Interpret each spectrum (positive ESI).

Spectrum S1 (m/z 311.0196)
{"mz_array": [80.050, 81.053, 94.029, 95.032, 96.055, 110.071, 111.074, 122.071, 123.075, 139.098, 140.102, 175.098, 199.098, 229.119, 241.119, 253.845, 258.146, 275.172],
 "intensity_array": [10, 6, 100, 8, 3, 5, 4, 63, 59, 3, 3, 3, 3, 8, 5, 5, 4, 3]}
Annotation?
Low-mass fragments fit 110.071 C5H8N3+, 94.029 C5H4NO+, 80.050 C5H6N+. It comes off at 2.7 min.

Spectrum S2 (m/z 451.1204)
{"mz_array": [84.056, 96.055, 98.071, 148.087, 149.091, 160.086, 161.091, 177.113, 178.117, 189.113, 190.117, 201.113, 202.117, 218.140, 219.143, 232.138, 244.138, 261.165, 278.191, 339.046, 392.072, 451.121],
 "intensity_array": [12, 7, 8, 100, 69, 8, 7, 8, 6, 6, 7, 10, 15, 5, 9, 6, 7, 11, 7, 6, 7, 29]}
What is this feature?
Low-mass fragments fit 148.087 C8H10N3+, 98.071 C4H8N3+, 96.055 C4H6N3+, 84.056 C3H6N3+. It comes off at 2.8 min.

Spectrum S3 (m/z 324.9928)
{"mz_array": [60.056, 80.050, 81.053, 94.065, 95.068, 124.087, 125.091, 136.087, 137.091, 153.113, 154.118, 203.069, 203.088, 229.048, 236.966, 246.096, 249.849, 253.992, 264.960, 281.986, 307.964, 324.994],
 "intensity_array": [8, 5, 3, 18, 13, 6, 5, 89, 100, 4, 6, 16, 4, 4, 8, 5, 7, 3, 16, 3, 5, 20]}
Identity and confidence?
Composition C11H10BrN4O3+; not identified further. A better scan would help confirm this. It comes off at 2.8 min.

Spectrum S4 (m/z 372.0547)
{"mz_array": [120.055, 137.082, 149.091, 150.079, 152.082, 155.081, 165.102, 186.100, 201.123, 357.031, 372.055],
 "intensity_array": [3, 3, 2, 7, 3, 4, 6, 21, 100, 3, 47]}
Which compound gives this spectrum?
Formula candidates: C14H19BrN3O4+, score 0.28. Low-mass fragments fit 165.102 C9H13N2O+. It comes off at 2.7 min.

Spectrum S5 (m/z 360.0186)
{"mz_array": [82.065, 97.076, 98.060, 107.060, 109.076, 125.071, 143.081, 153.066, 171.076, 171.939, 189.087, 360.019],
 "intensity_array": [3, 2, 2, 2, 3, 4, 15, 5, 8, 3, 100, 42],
 "label": ["", "", "", "", "", "C6H9N2O+", "C6H11N2O2+", "C7H9N2O2+", "C7H11N2O3+ loss of C5H4BrNO2", "", "C7H13N2O4+ loss of C5H2BrNO", "C12H15BrN3O5+ (precursor)"]}
Which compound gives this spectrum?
[M+H]+ of C12H14BrN3O5; a weak lead is CC1(COC(=O)c2cc(Br)c[nH]2)NC=NC(C(=O)O)C1O or something close to it. It comes off at 2.7 min.
Structure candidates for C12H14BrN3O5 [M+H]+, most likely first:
CC1(COC(=O)c2cc(Br)c[nH]2)NC=NC(C(=O)O)C1O 36%
O=C(OCC1(CO)CC(C(=O)O)N=CN1)c1cc(Br)c[nH]1 (in silico) 4%
other 60%

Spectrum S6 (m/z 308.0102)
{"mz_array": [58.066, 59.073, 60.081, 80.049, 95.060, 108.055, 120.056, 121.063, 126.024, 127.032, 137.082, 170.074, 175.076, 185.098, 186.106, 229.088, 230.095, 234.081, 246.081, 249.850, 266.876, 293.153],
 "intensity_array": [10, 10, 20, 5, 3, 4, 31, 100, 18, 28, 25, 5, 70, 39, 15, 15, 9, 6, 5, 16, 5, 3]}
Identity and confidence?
Low-mass fragments fit 60.081 C3H10N+, 58.066 C3H8N+. It comes off at 2.8 min.

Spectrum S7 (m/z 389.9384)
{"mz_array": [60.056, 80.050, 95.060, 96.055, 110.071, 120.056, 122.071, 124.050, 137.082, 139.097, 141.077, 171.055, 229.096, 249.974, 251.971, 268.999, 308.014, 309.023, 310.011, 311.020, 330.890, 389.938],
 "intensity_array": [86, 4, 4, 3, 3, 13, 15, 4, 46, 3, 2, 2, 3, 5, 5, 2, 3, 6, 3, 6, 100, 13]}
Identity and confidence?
Low-mass fragments fit 137.082 C6H9N4+, 122.071 C6H8N3+, 120.056 C6H6N3+. It comes off at 2.8 min.

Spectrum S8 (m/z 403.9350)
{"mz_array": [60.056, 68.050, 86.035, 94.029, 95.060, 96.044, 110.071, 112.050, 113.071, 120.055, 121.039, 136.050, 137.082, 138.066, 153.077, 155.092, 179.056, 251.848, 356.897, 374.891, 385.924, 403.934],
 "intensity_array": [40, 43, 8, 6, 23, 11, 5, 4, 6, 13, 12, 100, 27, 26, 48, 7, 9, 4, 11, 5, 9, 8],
 "label": ["", "C4H6N+", "", "C5H4NO+", "C5H7N2+", "C5H6NO+", "C5H8N3+", "C4H6N3O+", "C5H9N2O+", "C6H6N3+", "C6H5N2O+", "C6H6N3O+", "C6H9N4+", "C6H8N3O+", "C6H9N4O+", "C6H11N4O+", "C7H7N4O2+", "", "C10H7Br2N4O+ loss of CH5NO", "", "C11H10Br2N5O+ loss of H2O", "C11H12Br2N5O2+ (precursor)"]}
What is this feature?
Ion C11H12Br2N5O2+, likely [M+H]+ of C11H11Br2N5O2; structure open. A better scan would help confirm this. It comes off at 2.7 min.
Structure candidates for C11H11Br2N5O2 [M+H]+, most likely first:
NC1=NC(CC2CNC(=O)c3cc(Br)c(Br)n32)C(=O)N1 15%
Nc1nc(O)c(C2CCNC(=O)c3[nH]c(Br)c(Br)c32)[nH]1 9%
NC1=NC(C=CCNC(=O)c2cc(Br)c(Br)[nH]2)C(=O)N1 3%
other 73%

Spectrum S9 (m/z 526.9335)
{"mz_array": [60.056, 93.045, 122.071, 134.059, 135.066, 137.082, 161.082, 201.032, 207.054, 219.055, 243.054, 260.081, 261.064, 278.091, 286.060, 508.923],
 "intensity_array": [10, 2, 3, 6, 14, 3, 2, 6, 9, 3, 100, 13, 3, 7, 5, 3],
 "label": ["", "", "", "", "C6H7N4+", "", "", "C7H9N2O3S+", "", "", "C8H11N4O3S+", "C8H14N5O3S+", "", "C8H16N5O4S+", "C9H12N5O4S+", ""]}
Annotation?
Ion C13H17Br2N6O5S+, likely [M+H]+ of C13H16Br2N6O5S; structure open. It comes off at 2.9 min.
Structure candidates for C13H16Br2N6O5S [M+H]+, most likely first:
tauroacidin A, NC1=NC(=CC(O)CNC(=O)c2cc(Br)c(Br)[nH]2)C(NCCS(=O)(=O)O)=N1 27%
N=C1N=C(NCCS(=O)(=O)O)C(O)(C=CCNC(=O)c2cc(Br)c(Br)[nH]2)N1 15%
other 58%

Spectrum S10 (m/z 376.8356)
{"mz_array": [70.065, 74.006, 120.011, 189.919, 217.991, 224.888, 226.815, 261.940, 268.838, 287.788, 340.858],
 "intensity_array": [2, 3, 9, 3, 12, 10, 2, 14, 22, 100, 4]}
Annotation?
Reads as inorganic or metal-containing ion. It comes off at 2.8 min.

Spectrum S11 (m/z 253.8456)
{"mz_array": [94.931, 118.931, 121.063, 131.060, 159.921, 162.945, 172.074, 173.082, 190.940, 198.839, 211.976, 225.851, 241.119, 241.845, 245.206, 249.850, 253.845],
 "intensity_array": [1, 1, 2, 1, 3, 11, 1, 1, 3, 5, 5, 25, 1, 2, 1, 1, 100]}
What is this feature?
Reads as inorganic or metal-containing ion. It comes off at 2.8 min.

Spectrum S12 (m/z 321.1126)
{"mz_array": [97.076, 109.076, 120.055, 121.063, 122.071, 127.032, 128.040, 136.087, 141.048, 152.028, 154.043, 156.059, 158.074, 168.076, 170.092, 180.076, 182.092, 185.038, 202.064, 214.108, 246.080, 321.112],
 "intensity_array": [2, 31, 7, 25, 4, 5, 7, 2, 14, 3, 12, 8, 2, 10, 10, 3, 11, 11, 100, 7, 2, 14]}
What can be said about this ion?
Formula candidates: C13H17N6O2S+, score 0.11. Low-mass fragments fit 168.076 C7H10N3O2+, 120.055 C6H6N3+, 109.076 C6H9N2+. It comes off at 2.8 min.

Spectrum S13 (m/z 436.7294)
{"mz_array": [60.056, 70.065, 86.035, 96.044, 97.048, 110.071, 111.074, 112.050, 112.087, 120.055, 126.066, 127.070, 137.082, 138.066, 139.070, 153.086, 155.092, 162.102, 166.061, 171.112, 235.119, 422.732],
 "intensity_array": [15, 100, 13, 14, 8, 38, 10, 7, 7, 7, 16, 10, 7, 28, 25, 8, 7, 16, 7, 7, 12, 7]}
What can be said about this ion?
Low-mass fragments fit 171.112 C8H15N2O2+, 162.102 C9H12N3+, 155.092 C6H11N4O+, 138.066 C6H8N3O+, 137.082 C6H9N4+, 126.066 C5H8N3O+, 120.055 C6H6N3+, 112.087 C5H10N3+, 112.050 C4H6N3O+, 110.071 C5H8N3+, 96.044 C5H6NO+, 70.065 C4H8N+. It comes off at 2.9 min.

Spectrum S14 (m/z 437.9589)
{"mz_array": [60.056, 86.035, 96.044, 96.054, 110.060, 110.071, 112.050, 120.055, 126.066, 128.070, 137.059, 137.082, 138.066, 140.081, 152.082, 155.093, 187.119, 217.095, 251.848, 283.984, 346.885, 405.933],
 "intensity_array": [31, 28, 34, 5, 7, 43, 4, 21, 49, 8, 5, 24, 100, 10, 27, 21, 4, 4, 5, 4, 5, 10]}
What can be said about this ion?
Precursor loses CH4O to 405.933. Low-mass fragments fit 155.093 C6H11N4O+, 152.082 C7H10N3O+, 140.081 C6H10N3O+, 138.066 C6H8N3O+, 137.082 C6H9N4+, 128.070 C6H10NO2+, 126.066 C5H8N3O+, 120.055 C6H6N3+, 110.071 C5H8N3+, 110.060 C6H8NO+, 96.044 C5H6NO+. It comes off at 2.9 min.

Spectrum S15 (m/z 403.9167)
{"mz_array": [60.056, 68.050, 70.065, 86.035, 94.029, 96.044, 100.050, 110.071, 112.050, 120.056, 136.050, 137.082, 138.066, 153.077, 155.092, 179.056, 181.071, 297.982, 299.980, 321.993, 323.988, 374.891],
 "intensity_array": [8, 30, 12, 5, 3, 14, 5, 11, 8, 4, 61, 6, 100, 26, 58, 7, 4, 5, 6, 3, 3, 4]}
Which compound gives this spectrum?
Low-mass fragments fit 155.092 C6H11N4O+, 153.077 C6H9N4O+, 138.066 C6H8N3O+, 137.082 C6H9N4+, 112.050 C4H6N3O+, 110.071 C5H8N3+, 100.050 C3H6N3O+, 96.044 C5H6NO+, 70.065 C4H8N+, 68.050 C4H6N+. It comes off at 2.9 min.

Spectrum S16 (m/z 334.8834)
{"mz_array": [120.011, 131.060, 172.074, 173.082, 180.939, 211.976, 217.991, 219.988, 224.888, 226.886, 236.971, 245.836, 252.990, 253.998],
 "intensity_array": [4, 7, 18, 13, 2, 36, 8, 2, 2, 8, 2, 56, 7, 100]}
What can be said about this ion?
Reads as inorganic or metal-containing ion. It comes off at 2.7 min.

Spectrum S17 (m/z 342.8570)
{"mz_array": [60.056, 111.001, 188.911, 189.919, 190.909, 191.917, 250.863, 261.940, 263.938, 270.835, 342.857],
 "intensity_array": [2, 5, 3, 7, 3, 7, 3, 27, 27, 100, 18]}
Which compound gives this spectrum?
Reads as inorganic or metal-containing ion. It comes off at 2.8 min.

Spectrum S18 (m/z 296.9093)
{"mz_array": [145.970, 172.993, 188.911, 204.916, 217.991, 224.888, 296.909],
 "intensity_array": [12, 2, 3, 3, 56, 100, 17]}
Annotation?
Reads as inorganic or metal-containing ion. It comes off at 2.8 min.

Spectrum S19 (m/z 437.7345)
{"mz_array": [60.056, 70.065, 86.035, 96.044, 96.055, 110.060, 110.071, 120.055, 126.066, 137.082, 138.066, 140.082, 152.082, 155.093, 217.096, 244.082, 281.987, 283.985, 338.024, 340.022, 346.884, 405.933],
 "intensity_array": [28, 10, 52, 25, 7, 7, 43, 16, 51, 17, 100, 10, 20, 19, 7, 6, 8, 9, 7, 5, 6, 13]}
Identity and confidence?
Low-mass fragments fit 155.093 C6H11N4O+, 152.082 C7H10N3O+, 140.082 C6H10N3O+, 138.066 C6H8N3O+, 137.082 C6H9N4+, 126.066 C5H8N3O+, 120.055 C6H6N3+, 110.071 C5H8N3+, 110.060 C6H8NO+, 96.055 C4H6N3+, 96.044 C5H6NO+, 70.065 C4H8N+. It comes off at 2.9 min.

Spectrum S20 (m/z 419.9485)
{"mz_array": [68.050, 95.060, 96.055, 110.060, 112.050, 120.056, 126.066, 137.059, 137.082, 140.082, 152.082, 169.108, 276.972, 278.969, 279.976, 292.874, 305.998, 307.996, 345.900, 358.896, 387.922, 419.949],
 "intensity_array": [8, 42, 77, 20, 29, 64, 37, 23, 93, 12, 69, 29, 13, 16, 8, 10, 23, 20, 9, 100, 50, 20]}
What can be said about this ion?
Precursor loses CH4O to 387.922. Low-mass fragments fit 169.108 C7H13N4O+, 152.082 C7H10N3O+, 140.082 C6H10N3O+, 137.082 C6H9N4+, 126.066 C5H8N3O+, 120.056 C6H6N3+, 112.050 C4H6N3O+, 110.060 C6H8NO+, 96.055 C4H6N3+, 95.060 C5H7N2+, 68.050 C4H6N+. It comes off at 2.9 min.

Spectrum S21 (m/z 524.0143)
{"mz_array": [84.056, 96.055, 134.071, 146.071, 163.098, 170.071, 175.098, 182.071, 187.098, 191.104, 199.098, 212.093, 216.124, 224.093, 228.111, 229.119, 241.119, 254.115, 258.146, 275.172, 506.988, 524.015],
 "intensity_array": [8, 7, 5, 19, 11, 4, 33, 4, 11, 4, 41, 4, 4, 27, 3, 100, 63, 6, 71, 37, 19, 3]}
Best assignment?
Precursor loses NH3 to 506.988. Low-mass fragments fit 163.098 C8H11N4+, 146.071 C8H8N3+, 134.071 C7H8N3+, 96.055 C4H6N3+, 84.056 C3H6N3+. It comes off at 2.8 min.

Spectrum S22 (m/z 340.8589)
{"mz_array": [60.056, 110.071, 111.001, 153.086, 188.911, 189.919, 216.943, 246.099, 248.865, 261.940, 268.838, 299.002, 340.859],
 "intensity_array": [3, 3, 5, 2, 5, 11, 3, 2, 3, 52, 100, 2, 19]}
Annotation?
Reads as inorganic or metal-containing ion. It comes off at 2.9 min.

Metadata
Source given for the study: environmental samples
Mass spectrometer: Q Exactive
Method: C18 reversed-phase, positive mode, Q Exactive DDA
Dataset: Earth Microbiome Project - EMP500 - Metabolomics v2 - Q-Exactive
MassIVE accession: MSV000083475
